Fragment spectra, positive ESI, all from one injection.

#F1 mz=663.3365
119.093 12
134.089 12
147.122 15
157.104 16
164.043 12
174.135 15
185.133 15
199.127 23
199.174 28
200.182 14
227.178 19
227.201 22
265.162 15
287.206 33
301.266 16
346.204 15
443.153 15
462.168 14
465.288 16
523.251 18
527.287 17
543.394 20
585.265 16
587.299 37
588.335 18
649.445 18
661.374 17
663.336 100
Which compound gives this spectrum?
Tentative composition C31H52KN4O9+. This ion alone may not settle the call. Eluted at 5.6 min.
Assigned peaks: m/z 185.133 C14H17+; m/z 227.178 C17H23+; m/z 227.201 C14H27O2+; m/z 287.206 C13H27N4O3+; m/z 443.153 C16H28KN4O8+; m/z 523.251 C23H40KN4O7+; m/z 585.265 C28H42KN4O7+ (loss of C3H10O2); m/z 663.336 C31H52KN4O9+ precursor

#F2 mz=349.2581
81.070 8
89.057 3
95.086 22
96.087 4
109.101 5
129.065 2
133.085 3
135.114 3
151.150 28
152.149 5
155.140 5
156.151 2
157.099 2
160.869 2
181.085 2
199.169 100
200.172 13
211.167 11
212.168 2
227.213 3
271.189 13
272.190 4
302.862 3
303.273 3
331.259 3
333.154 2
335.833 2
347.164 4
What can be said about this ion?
Tentative composition C18H37O6+. This spectrum alone may not be enough to confirm it. Eluted at 5.5 min.
Assigned peaks: m/z 81.070 C6H9+; m/z 95.086 C7H11+; m/z 109.101 C8H13+; m/z 199.169 C12H23O2+; m/z 271.189 C15H27O4+ (loss of C3H10O2)

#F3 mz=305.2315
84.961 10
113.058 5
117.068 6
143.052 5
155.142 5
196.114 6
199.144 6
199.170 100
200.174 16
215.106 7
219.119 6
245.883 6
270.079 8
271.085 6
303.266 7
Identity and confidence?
Tentative composition C16H33O5+. This scan alone may not settle the call. Eluted at 5.5 min.
Structure candidates for C16H32O5 [M+H]+, most likely first: 2-[2-(2-hydroxyethoxy)ethoxy]ethyl decanoate, CCCCCCCCCC(=O)OCCOCCOCCO, p=0.15; other, p=0.85
Assigned peaks: m/z 155.142 C10H19O+; m/z 199.170 C12H23O2+

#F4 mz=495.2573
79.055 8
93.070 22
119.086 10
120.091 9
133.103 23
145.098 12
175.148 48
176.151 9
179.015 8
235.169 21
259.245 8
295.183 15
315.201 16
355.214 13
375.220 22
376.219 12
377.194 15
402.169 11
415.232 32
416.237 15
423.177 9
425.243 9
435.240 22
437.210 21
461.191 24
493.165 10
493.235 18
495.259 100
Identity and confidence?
Tentative composition C24H40NaO9+. This scan alone may not settle the call. Eluted at 5.3 min.

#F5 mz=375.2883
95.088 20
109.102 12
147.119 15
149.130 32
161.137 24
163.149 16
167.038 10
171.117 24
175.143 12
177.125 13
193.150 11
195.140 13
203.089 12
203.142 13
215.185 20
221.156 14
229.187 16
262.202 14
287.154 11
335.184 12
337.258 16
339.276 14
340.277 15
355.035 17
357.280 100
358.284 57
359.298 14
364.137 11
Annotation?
The ion is C24H39O3+. Some main peaks are unassigned, so the spectrum may be mixed. Eluted at 5.3 min.

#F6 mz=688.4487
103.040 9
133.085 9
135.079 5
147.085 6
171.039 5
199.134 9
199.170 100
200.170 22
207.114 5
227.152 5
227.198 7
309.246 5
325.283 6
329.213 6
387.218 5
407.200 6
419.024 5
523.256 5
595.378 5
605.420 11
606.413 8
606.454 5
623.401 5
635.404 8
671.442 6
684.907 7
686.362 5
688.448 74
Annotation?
Tentative composition C32H66NO14+. This scan alone may not settle the call. Eluted at 5.6 min.

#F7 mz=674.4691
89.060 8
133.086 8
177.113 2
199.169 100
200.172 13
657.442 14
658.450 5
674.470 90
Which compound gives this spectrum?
Likely CCCCCCCCCC(=O)OCCOCCOCCOCCOCCOCCOCCOCCOCCOCCOCCO (C32H64O13, [M+NH4]+). Likely class: Fatty Acyls. Eluted at 5.6 min.
Structure candidates for C32H64O13 [M+NH4]+, most likely first: CCCCCCCCCC(=O)OCCOCCOCCOCCOCCOCCOCCOCCOCCOCCOCCO, p=0.76; other, p=0.24
Assigned peaks: m/z 89.060 C4H9O2+; m/z 133.086 C6H13O3+; m/z 199.169 C12H23O2+; m/z 657.442 C32H65O13+ (loss of NH3); m/z 674.470 C32H68NO13+ precursor

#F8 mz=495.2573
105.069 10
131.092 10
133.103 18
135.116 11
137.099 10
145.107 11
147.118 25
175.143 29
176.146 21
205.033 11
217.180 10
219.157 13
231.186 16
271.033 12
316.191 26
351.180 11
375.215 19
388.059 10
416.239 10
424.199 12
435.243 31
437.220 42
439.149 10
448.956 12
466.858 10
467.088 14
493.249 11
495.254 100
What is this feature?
Tentative composition C24H40NaO9+. This scan alone may not settle the call. Eluted at 5.4 min.

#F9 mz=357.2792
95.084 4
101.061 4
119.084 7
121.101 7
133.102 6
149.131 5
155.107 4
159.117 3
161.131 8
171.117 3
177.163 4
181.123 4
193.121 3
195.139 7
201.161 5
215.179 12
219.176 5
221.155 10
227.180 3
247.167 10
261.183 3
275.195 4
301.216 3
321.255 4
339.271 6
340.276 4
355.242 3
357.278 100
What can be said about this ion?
The ion is C24H37O2+. This scan alone may not settle the call. Eluted at 5.3 min.

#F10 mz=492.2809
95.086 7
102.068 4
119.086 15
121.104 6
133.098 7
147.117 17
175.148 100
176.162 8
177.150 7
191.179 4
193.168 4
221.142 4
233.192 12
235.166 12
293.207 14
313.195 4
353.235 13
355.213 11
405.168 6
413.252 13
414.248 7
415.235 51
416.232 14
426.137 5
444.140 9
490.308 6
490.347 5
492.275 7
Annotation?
Ion C23H42NO10+, likely [M+NH4]+ of C23H38O10; structure open. This scan alone may not settle the call. Eluted at 5.4 min.
Assigned peaks: m/z 95.086 C7H11+; m/z 119.086 C9H11+; m/z 147.117 C11H15+; m/z 175.148 C13H19+; m/z 191.179 C14H23+; m/z 355.213 C22H29NO3+•; m/z 413.252 C22H37O7+ (loss of CH5NO3); m/z 414.248 C21H36NO7+ (loss of C2H6O3); m/z 492.275 C23H42NO10+ precursor

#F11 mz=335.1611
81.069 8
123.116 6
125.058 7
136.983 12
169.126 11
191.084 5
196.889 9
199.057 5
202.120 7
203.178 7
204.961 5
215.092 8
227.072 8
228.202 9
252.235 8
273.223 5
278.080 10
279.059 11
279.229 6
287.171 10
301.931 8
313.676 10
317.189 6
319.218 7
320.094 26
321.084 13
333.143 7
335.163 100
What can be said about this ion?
Tentative composition C20H24NaO3+. This ion alone may not settle the call. Eluted at 5.3 min.

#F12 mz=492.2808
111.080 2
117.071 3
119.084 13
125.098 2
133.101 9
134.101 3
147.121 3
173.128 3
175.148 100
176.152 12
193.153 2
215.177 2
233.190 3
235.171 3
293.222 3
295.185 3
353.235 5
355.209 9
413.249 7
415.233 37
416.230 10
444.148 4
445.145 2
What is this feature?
Ion C23H42NO10+, likely [M+NH4]+ of C23H38O10; structure open. Likely class: Carboxylic acids and derivatives. Eluted at 5.4 min.
Structure candidates for C23H38O10 [M+NH4]+, most likely first: (4,6,7,9-tetraacetyloxy-5-propyldecan-2-yl) acetate, CCCC(C(CC(C)OC(C)=O)OC(C)=O)C(OC(C)=O)C(CC(C)OC(C)=O)OC(C)=O, p=0.09; CCCC(CC(CC(CC(CC(C)OC(C)=O)OC(C)=O)OC(C)=O)OC(C)=O)OC(C)=O (in silico), p=0.05; other, p=0.86
Assigned peaks: m/z 133.101 C10H13+; m/z 175.148 C13H19+; m/z 355.209 C19H31O6+; m/z 415.233 C21H35O8+ (loss of C2H7NO2); m/z 416.230 C20H34NO8+ (loss of C3H8O2)

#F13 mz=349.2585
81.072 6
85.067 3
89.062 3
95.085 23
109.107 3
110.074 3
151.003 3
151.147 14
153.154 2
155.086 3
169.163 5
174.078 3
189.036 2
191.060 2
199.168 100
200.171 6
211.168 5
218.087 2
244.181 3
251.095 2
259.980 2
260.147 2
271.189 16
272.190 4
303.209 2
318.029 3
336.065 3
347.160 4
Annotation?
Tentatively 2-[2-[2-(2-hydroxyethoxy)ethoxy]ethoxy]ethyl decanoate, CCCCCCCCCC(=O)OCCOCCOCCOCCO (C18H36O6, [M+H]+). Likely class: Fatty Acyls. Eluted at 5.6 min.
Structure candidates for C18H36O6 [M+H]+, most likely first: 2-[2-[2-(2-hydroxyethoxy)ethoxy]ethoxy]ethyl decanoate, CCCCCCCCCC(=O)OCCOCCOCCOCCO, p=0.69; other, p=0.31
Assigned peaks: m/z 95.085 C7H11+; m/z 151.147 C11H19+; m/z 199.168 C12H23O2+; m/z 271.189 C15H27O4+ (loss of C3H10O2)

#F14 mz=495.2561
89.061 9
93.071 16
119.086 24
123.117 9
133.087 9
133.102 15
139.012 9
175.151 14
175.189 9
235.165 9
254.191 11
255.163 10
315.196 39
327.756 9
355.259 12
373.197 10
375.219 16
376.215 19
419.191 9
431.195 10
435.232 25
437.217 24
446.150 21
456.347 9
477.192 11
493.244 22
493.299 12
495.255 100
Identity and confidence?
Tentative composition C24H40NaO9+. This scan alone may not settle the call. Eluted at 5.4 min.

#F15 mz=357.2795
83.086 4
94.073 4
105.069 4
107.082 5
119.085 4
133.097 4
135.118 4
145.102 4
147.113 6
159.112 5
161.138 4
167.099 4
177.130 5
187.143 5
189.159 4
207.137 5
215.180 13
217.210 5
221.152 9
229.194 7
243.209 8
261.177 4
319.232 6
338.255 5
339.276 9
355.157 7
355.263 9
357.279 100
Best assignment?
Tentative composition C24H37O2+. Eluted at 5.4 min.

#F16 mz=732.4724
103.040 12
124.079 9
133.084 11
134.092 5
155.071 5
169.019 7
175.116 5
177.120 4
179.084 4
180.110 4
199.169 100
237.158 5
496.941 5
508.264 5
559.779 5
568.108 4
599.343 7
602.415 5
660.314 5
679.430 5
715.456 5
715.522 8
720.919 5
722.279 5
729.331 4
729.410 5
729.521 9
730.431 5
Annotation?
Ion C34H70NO15+, likely [M+NH4]+ of C34H66O15; structure open. Likely class: Carboxylic acids and derivatives. This scan alone may not settle the call. Eluted at 5.6 min.
Structure candidates for C34H66O15 [M+NH4]+, most likely first: CCCCCCCCCC(=O)OCCOCCOCCOCCOCCOCCOCCOCCOCCOCCOCCOCC(=O)O, p=0.46; CCCCCCCCCC(=O)OCCOC(=O)COCCOCCOCCOCCOCCOCCOCCOCCOCCOCCO (in silico), p=0.03; other, p=0.51
Assigned peaks: m/z 103.040 C4H7O3+; m/z 179.084 C14H11+; m/z 199.169 C12H23O2+

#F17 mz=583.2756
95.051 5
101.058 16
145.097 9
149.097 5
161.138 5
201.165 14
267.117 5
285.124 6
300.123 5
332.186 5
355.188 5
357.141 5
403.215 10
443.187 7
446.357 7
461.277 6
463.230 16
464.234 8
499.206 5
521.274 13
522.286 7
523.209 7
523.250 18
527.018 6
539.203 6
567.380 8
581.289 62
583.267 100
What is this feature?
Tentative composition C27H44NaO12+. This scan alone may not settle the call. Eluted at 5.5 min.

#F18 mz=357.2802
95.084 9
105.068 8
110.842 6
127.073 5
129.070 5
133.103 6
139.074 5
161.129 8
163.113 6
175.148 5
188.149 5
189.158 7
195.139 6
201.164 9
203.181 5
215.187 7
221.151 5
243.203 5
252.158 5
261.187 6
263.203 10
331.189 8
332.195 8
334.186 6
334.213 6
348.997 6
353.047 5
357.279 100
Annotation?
The ion is C24H37O2+. This scan alone may not settle the call. Eluted at 5.3 min.

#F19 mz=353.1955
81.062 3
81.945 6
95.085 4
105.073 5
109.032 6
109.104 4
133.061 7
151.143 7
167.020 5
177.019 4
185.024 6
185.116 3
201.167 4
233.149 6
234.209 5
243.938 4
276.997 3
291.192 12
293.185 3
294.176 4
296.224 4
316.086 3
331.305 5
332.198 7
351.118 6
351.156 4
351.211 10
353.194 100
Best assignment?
Tentative composition C17H30NaO6+. This scan alone may not settle the call. Eluted at 5.5 min.

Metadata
Source: Homo sapiens
Mass spectrometer: maXis
Study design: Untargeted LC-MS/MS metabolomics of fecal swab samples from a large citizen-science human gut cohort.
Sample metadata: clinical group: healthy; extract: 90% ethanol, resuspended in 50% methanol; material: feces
Title: AmericanGut3K dataset
MassIVE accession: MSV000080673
